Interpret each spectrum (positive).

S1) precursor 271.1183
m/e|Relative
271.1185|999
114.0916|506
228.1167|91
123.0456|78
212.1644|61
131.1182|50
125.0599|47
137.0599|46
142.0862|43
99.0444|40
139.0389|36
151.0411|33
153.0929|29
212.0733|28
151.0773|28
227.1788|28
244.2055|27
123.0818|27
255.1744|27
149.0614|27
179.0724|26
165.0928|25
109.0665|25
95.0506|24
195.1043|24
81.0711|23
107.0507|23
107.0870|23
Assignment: Small ions: 131.1182 C6H15N2O+, 125.0599 C7H9O2+, 114.0916 C6H12NO+, 99.0444 C5H7O2+. Formula candidates: C14H15N4O2+, score 0.37. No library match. Retention time: 1.5 min.

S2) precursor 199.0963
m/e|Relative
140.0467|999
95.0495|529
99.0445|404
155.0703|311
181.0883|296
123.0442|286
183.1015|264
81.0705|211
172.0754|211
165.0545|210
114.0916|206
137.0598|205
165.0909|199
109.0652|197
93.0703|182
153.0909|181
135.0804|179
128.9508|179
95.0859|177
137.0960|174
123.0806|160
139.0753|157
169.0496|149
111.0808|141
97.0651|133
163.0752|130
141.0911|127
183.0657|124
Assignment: Ion C10H15O4+, likely [M+H]+ of C10H14O4; structure open. A better scan would help confirm this. Estimated probability 0.89. Retention time: 1.6 min.
Peak formulas, by exact mass: m/z 81.0705 C6H9+; m/z 93.0703 C7H9+; m/z 95.0495 C6H7O+; m/z 95.0859 C7H11+; m/z 97.0651 C6H9O+; m/z 99.0445 C5H7O2+; m/z 109.0652 C7H9O+ (C3H6O3 lost); m/z 111.0808 C7H11O+ (C3H4O3 lost); m/z 123.0442 C7H7O2+ (C3H8O2 lost); m/z 123.0806 C8H11O+ (C2H4O3 lost); m/z 135.0804 C9H11O+ (CH2O2 + H2O lost); m/z 137.0598 C8H9O2+ (C2H6O2 lost); m/z 137.0960 C9H13O+ (CH2O3 lost); m/z 139.0753 C8H11O2+ (C2H4O2 lost); m/z 140.0467 C7H8O3+•; m/z 141.0911 C8H13O2+ (C2H2O2 lost); m/z 153.0909 C9H13O2+ (CH2O2 lost); m/z 155.0703 C8H11O3+ (C2H4O lost); m/z 163.0752 C10H11O2+ (2 H2O lost); m/z 165.0545 C9H9O3+ (CH6O lost); m/z 169.0496 C8H9O4+ (C2H6 lost); m/z 183.0657 C9H11O4+ (CH4 lost)

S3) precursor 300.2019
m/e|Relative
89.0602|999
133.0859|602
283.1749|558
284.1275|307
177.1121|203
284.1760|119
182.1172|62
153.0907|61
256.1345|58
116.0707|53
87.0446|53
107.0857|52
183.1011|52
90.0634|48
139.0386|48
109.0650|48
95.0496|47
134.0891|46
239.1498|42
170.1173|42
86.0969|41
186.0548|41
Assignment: [M+NH4]+ of C12H26O7, probably Hexaethylene glycol, OCCOCCOCCOCCOCCOCCO. Estimated probability 0.86. Retention time: 1.7 min.
Structure candidates for C12H26O7 [M+NH4]+, most likely first: Hexaethylene glycol, OCCOCCOCCOCCOCCOCCO (0.86); none of these (0.14)
Peak formulas, by exact mass: m/z 87.0446 C4H7O2+; m/z 89.0602 C4H9O2+; m/z 95.0496 C6H7O+; m/z 107.0857 C8H11+; m/z 109.0650 C7H9O+; m/z 139.0386 C7H7O3+; m/z 153.0907 C9H13O2+; m/z 170.1173 C9H16NO2+; m/z 182.1172 C10H16NO2+; m/z 183.1011 C10H15O3+; m/z 239.1498 C10H23O6+ (C2H7NO lost); m/z 283.1749 C12H27O7+ (NH3 lost)

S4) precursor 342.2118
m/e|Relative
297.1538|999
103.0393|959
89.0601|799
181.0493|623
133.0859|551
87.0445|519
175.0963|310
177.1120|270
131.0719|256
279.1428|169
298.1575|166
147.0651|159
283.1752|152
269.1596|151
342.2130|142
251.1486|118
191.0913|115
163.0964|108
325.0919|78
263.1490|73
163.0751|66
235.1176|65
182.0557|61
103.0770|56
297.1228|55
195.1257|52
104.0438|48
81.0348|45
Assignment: Ion C14H32NO8+, likely [M+NH4]+ of C14H28O8; structure open. Estimated probability 0.85. Retention time: 1.4 min.
Structure candidates for C14H28O8 [M+NH4]+, most likely first: CCOC(=O)COCCOCCOCCOCCOCCO (0.12); none of these (0.88)
Peak formulas, by exact mass: m/z 87.0445 C4H7O2+; m/z 89.0601 C4H9O2+; m/z 103.0393 C4H7O3+; m/z 147.0651 C6H11O4+; m/z 163.0751 C10H11O2+; m/z 163.0964 C7H15O4+; m/z 175.0963 C8H15O4+; m/z 177.1120 C8H17O4+; m/z 181.0493 C9H9O4+; m/z 251.1486 C11H23O6+ (C3H9NO2 lost); m/z 263.1490 C12H23O6+ (C2H9NO2 lost); m/z 269.1596 C11H25O7+ (C3H7NO lost); m/z 283.1752 C12H27O7+ (C2H5NO lost); m/z 297.1538 C12H25O8+ (C2H7N lost); m/z 342.2130 precursor

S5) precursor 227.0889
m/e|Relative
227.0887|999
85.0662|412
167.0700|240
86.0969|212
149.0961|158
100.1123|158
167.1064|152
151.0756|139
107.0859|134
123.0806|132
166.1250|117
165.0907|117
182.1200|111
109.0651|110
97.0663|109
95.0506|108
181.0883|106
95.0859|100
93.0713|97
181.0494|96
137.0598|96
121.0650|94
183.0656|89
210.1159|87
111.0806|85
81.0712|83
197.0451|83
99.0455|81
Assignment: Small ions: 111.0806 C7H11O+, 95.0859 C7H11+. Formula: undetermined. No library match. Retention time: 1.5 min.

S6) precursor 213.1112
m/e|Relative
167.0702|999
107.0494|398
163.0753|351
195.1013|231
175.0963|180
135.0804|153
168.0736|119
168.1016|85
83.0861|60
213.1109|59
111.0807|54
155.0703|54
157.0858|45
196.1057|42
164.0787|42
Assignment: [M+H]+ of C11H16O4; best candidate, uncertain: 4-(3-hydroxypropyl)-2,6-dimethoxyphenol, COc1cc(CCCO)cc(OC)c1O. Estimated probability 0.66. Retention time: 1.8 min.
Structure candidates for C11H16O4 [M+H]+, most likely first: 4-(3-hydroxypropyl)-2,6-dimethoxyphenol, COc1cc(CCCO)cc(OC)c1O (0.66); none of these (0.34)
Peak formulas, by exact mass: m/z 83.0861 C6H11+; m/z 107.0494 C7H7O+; m/z 111.0807 C7H11O+; m/z 135.0804 C9H11O+ (C2H6O3 lost); m/z 155.0703 C8H11O3+ (C3H6O lost); m/z 157.0858 C8H13O3+ (C3H4O lost); m/z 163.0753 C10H11O2+ (CH6O2 lost); m/z 167.0702 C9H11O3+ (C2H6O lost); m/z 175.0963 C8H15O4+ (C3H2 lost); m/z 195.1013 C11H15O3+ (H2O lost); m/z 213.1109 precursor

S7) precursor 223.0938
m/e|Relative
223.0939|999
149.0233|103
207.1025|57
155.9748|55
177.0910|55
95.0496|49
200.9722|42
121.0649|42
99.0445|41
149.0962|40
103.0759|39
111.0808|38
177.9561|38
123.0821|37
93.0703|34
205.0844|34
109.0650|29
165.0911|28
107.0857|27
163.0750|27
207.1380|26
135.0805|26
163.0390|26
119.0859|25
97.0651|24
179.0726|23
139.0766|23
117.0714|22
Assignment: Ion C10H16NaO4+, likely [M+Na]+ of C10H16O4; structure open. Retention time: 1.5 min.

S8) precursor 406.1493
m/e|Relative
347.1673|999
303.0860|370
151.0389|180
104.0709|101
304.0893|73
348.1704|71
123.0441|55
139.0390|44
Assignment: Ion C20H24NO8+, likely [M+H]+ of C20H23NO8; structure open. Some main peaks are unassigned, so the spectrum may be mixed. Retention time: 1.7 min.

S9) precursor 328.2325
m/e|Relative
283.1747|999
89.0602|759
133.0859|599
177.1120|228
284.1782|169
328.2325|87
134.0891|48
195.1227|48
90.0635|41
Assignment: [M+NH4]+ of C14H30O7; best candidate, uncertain: CCOCCOCCOCCOCCOCCOCCO. Estimated probability 0.62. Retention time: 1.5 min.
Structure candidates for C14H30O7 [M+NH4]+, most likely first: CCOCCOCCOCCOCCOCCOCCO (0.62); none of these (0.38)
Peak formulas, by exact mass: m/z 89.0602 C4H9O2+; m/z 177.1120 C8H17O4+; m/z 195.1227 C8H19O5+; m/z 283.1747 C12H27O7+ (C2H7N lost); m/z 328.2325 precursor

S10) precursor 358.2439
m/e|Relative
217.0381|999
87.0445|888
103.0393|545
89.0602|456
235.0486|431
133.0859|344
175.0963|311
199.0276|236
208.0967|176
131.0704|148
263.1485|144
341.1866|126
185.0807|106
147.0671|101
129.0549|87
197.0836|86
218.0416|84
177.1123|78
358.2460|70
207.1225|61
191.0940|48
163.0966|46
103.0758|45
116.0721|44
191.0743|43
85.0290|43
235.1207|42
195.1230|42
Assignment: Small ions: 131.0704 C6H11O3+, 129.0549 C6H9O3+, 103.0393 C4H7O3+, 89.0602 C4H9O2+, 87.0445 C4H7O2+. Formula: undetermined. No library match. Retention time: 1.8 min.

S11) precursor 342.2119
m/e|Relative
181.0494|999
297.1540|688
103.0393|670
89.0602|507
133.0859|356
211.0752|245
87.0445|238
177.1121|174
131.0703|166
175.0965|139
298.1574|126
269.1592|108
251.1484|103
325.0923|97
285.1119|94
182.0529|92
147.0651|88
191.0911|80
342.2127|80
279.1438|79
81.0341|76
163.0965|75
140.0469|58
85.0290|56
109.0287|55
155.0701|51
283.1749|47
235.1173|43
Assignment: Tentative composition C14H32NO8+. Estimated probability 0.67. Retention time: 1.6 min.
Peak formulas, by exact mass: m/z 81.0341 C5H5O+; m/z 85.0290 C4H5O2+; m/z 87.0445 C4H7O2+; m/z 89.0602 C4H9O2+; m/z 103.0393 C4H7O3+; m/z 109.0287 C6H5O2+; m/z 131.0703 C6H11O3+; m/z 147.0651 C6H11O4+; m/z 155.0701 C8H11O3+; m/z 163.0965 C7H15O4+; m/z 175.0965 C8H15O4+; m/z 177.1121 C8H17O4+; m/z 181.0494 C9H9O4+; m/z 251.1484 C11H23O6+ (C3H9NO2 lost); m/z 269.1592 C11H25O7+ (C3H7NO lost); m/z 279.1438 C12H23O7+ (C2H9NO lost); m/z 283.1749 C12H27O7+ (C2H5NO lost); m/z 297.1540 C12H25O8+ (C2H7N lost); m/z 342.2127 precursor

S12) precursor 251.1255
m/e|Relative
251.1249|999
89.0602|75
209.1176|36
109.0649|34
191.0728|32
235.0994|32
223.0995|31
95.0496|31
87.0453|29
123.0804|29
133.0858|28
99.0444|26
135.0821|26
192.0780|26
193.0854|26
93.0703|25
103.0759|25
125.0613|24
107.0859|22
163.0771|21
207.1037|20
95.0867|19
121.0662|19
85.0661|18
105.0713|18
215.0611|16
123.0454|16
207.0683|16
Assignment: Tentative composition C12H20NaO4+. A better scan would help confirm this. Retention time: 1.7 min.

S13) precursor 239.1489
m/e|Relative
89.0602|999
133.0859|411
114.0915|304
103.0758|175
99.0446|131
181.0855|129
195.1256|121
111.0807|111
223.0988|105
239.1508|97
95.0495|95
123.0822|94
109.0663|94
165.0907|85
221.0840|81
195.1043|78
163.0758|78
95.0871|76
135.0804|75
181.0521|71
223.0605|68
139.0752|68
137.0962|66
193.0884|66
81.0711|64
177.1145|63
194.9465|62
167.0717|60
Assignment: [M+H]+ of C10H22O6; a weak lead is pentaethylene glycol, OCCOCCOCCOCCOCCO or something close to it. Estimated probability 0.59. Retention time: 1.5 min.
Structure candidates for C10H22O6 [M+H]+, most likely first: pentaethylene glycol, OCCOCCOCCOCCOCCO (0.43); none of these (0.57)
Peak formulas, by exact mass: m/z 89.0602 C4H9O2+; m/z 95.0495 C6H7O+; m/z 99.0446 C5H7O2+; m/z 103.0758 C5H11O2+; m/z 111.0807 C7H11O+; m/z 135.0804 C9H11O+; m/z 137.0962 C9H13O+; m/z 139.0752 C8H11O2+; m/z 239.1508 precursor

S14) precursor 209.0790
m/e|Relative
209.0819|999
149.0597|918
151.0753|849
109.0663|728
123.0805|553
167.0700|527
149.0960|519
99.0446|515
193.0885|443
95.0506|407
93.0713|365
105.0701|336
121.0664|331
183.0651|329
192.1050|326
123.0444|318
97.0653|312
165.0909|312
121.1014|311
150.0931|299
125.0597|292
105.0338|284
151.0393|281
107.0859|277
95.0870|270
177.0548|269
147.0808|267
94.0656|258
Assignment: Precursor loses C2H2O to 167.0700. Small ions: 125.0597 C7H9O2+, 123.0805 C8H11O+, 107.0859 C8H11+, 99.0446 C5H7O2+, 97.0653 C6H9O+. Formula: undetermined. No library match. Retention time: 1.5 min.

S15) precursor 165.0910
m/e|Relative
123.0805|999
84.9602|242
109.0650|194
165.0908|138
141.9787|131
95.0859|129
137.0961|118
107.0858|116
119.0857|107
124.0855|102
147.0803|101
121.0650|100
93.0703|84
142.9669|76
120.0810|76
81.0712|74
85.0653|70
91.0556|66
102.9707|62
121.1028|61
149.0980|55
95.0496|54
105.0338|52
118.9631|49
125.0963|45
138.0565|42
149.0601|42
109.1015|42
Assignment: Ion C10H13O2+, likely [M+H]+ of C10H12O2; structure open. Estimated probability 0.83. Retention time: 1.4 min.
Peak formulas, by exact mass: m/z 85.0653 C5H9O+ (C5H4O lost); m/z 93.0703 C7H9+ (C3H4O2 lost); m/z 95.0496 C6H7O+ (C4H6O lost); m/z 95.0859 C7H11+ (C3H2O2 lost); m/z 105.0338 C7H5O+ (C3H8O lost); m/z 107.0858 C8H11+ (C2H2O2 lost); m/z 109.0650 C7H9O+ (C3H4O lost); m/z 109.1015 C8H13+ (C2O2 lost); m/z 119.0857 C9H11+ (CH2O2 lost); m/z 121.0650 C8H9O+ (C2H4O lost); m/z 123.0805 C8H11O+ (C2H2O lost); m/z 137.0961 C9H13O+ (CO lost); m/z 147.0803 C10H11O+ (H2O lost); m/z 149.0601 C9H9O2+ (CH4 lost); m/z 165.0908 precursor

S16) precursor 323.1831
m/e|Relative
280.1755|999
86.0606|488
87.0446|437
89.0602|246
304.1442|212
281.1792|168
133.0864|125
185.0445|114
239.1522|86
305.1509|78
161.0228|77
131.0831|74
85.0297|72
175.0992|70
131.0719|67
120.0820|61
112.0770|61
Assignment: Small ions: 89.0602 C4H9O2+, 87.0446 C4H7O2+, 86.0606 C4H8NO+. Formula: undetermined. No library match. Retention time: 1.4 min.

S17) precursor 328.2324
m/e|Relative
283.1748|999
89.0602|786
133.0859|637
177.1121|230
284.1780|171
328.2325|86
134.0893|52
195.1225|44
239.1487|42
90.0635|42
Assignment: [M+NH4]+ of C14H30O7; best candidate, uncertain: CCOCCOCCOCCOCCOCCOCCO. Estimated probability 0.62. Retention time: 1.6 min.
Structure candidates for C14H30O7 [M+NH4]+, most likely first: CCOCCOCCOCCOCCOCCOCCO (0.62); none of these (0.38)
Peak formulas, by exact mass: m/z 89.0602 C4H9O2+; m/z 177.1121 C8H17O4+; m/z 195.1225 C8H19O5+; m/z 239.1487 C10H23O6+ (C4H11NO lost); m/z 283.1748 C12H27O7+ (C2H7N lost); m/z 328.2325 precursor

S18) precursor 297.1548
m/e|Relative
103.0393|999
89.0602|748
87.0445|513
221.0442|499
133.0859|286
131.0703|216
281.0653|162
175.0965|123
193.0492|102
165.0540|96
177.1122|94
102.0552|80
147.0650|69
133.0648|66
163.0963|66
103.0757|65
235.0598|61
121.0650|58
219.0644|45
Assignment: Likely magnesium adduct ion: MgC17H23NO2+. Estimated probability 0.78. Retention time: 1.5 min.

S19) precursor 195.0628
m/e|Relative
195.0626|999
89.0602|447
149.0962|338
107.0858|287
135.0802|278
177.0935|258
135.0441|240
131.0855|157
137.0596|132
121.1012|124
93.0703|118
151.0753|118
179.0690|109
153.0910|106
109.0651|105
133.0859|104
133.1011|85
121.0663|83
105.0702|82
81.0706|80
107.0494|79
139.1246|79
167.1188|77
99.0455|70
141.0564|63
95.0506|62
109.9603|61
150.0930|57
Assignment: Composition C8H12NaO4+; not identified further. Another ion of the same compound would help confirm this. Retention time: 1.4 min.

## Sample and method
Source given for the study: environmental samples
Instrument: Q Exactive
Extract: 50% ethanol swab
Material: surface swab
Setting: roommates apartment
Title: MS Human Habitat Group 4
Tags: Room, floor, furniture, environment
Repository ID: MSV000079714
